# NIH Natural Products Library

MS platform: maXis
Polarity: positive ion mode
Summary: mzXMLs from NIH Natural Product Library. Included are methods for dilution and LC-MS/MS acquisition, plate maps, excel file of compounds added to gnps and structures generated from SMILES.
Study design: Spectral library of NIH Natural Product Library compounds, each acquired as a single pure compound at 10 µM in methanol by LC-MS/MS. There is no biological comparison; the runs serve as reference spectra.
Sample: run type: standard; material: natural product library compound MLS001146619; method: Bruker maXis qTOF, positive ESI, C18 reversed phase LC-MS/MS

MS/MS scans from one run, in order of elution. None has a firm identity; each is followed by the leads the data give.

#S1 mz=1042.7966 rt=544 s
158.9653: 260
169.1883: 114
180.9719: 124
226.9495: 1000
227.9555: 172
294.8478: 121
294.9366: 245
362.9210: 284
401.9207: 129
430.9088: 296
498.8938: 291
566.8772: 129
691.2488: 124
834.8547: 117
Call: Ion formula probably C64H109NNaO8+. This ion alone may not settle the call. Some main peaks are unassigned, so the spectrum may be mixed.

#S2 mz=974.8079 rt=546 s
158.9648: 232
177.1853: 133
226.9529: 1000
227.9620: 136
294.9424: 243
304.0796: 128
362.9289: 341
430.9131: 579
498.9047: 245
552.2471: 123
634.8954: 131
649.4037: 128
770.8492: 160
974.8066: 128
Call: Ion formula probably C63H108NO6+. This scan alone may not settle the call. Some main peaks are unassigned, so the spectrum may be mixed.

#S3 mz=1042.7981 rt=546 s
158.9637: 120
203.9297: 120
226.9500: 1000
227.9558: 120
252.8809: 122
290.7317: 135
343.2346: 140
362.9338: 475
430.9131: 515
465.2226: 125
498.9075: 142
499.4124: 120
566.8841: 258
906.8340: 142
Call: Ion formula probably C64H109NNaO8+. This ion alone may not settle the call. Some main peaks are unassigned, so the spectrum may be mixed.

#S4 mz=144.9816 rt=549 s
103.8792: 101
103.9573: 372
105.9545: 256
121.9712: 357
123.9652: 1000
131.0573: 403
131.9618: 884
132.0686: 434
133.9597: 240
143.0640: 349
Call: Reads as inorganic or metal-containing ion. (p = 0.80)

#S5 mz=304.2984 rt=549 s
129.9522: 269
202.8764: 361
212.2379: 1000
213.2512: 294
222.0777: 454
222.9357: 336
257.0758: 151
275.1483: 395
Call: Ion formula probably C21H38N+. Some main peaks are unassigned, so the spectrum may be mixed.

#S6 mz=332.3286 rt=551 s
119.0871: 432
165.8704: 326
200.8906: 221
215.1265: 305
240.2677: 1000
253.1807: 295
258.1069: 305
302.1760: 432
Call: [M]+ of C23H42N; a weak lead is Benzyl-dimethyl-tetradecylammonium, CCCCCCCCCCCCCC[N+](C)(C)Cc1ccccc1 or something close to it. Some main peaks are unassigned, so the spectrum may be mixed.

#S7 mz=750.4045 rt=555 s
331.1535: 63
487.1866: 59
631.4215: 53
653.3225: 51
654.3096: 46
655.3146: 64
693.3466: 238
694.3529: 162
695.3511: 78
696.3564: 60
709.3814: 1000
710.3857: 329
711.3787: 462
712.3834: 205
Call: Candidate ion formulas, none certain: C39H60NO13+ (score 0.23, explains 93%).

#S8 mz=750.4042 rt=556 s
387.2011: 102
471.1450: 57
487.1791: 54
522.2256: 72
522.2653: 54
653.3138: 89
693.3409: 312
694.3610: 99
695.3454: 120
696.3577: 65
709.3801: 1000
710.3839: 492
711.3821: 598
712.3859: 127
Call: Candidate ion formulas, none certain: C39H60NO13+ (score 0.19, explains 91%).

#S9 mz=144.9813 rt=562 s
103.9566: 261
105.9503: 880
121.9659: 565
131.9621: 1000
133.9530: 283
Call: Ion formula probably C2H7ClO3P+. Some main peaks are unassigned, so the spectrum may be mixed.
